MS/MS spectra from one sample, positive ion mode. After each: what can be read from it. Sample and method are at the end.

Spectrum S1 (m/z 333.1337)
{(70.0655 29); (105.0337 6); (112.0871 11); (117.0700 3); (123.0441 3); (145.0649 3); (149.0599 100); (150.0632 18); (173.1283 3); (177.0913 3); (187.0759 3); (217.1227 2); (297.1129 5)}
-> Low-mass fragments fit 112.0871 C5H10N3+, 70.0655 C4H8N+. Commonly read as 70.0655 (proline immonium), though other structures fit. Retention time: 2.5 min.

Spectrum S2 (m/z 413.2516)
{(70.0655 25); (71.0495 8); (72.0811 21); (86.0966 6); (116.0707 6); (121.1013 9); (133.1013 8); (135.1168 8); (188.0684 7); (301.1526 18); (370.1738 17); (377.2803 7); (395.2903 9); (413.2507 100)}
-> Low-mass fragments fit 135.1168 C10H15+, 133.1013 C10H13+, 121.1013 C9H13+, 116.0707 C5H10NO2+, 86.0966 C5H12N+, 72.0811 C4H10N+, 71.0495 C4H7O+, 70.0655 C4H8N+. Commonly read as 86.0966 (leucine or isoleucine immonium), 70.0655 (proline immonium), though other structures fit. Retention time: 2.5 min.

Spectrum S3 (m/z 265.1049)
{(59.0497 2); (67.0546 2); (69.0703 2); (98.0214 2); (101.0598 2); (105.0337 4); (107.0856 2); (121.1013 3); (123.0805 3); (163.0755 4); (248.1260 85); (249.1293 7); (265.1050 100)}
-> The ion is C12H18NaO5+. This ion alone may not settle the call. Retention time: 2.5 min.

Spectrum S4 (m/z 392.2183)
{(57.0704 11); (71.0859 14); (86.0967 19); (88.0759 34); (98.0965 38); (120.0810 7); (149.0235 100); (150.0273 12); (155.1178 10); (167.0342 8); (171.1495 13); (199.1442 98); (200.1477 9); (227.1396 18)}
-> Ion formula probably C20H30N3O5+. Retention time: 2.5 min.
Annotated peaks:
- 227.1396 C11H19N2O3+ (loss of C9H11NO2)
- 199.1442 C10H19N2O2+ (loss of C10H11NO3)
- 171.1495 C9H19N2O+
- 167.0342 C8H7O4+
- 155.1178 C8H15N2O+
- 149.0235 C8H5O3+
- 120.0810 C8H10N+
- 98.0965 C6H12N+
- 88.0759 C4H10NO+
- 86.0967 C5H12N+
- 71.0859 C5H11+
- 57.0704 C4H9+

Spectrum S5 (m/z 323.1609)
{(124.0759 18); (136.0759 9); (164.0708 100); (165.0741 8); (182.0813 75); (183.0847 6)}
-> Ion formula probably C16H23N2O5+. Retention time: 2.5 min.
Annotated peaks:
- 182.0813 C9H12NO3+ (loss of C7H11NO2)
- 164.0708 C9H10NO2+ (loss of C7H13NO3)
- 136.0759 C8H10NO+ (loss of C8H13NO4)
- 124.0759 C7H10NO+ (loss of C9H13NO4)

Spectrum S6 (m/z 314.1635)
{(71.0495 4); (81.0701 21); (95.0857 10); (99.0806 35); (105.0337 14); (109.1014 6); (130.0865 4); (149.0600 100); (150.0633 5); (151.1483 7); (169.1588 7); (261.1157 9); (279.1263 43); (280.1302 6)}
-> Precursor loses H2O + NH3 to 279.1263. Low-mass fragments fit 169.1588 C11H21O+, 151.1483 C11H19+, 109.1014 C8H13+, 99.0806 C6H11O+, 95.0857 C7H11+, 81.0701 C6H9+. Ranked ion formulas (unconfirmed): C12H28NO6S+ 0.15. Retention time: 2.5 min.

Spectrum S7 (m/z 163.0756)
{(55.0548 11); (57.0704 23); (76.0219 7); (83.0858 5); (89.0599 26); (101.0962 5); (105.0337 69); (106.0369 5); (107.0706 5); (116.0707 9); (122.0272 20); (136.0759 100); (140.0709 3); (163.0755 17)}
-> Ion C10H11O2+, likely [M+H]+ of C10H10O2; structure open. Retention time: 2.5 min.

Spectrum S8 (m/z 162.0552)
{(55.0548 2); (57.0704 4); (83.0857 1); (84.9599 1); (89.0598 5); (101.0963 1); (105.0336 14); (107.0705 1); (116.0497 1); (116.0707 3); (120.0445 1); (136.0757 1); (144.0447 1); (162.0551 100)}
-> The ion is C9H8NO2+. Retention time: 2.6 min.

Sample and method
Organism: Mus musculus
MS platform: Q Exactive
Sample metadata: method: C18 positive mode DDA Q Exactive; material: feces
Title: Maternal Infant Mouse Antibiotics
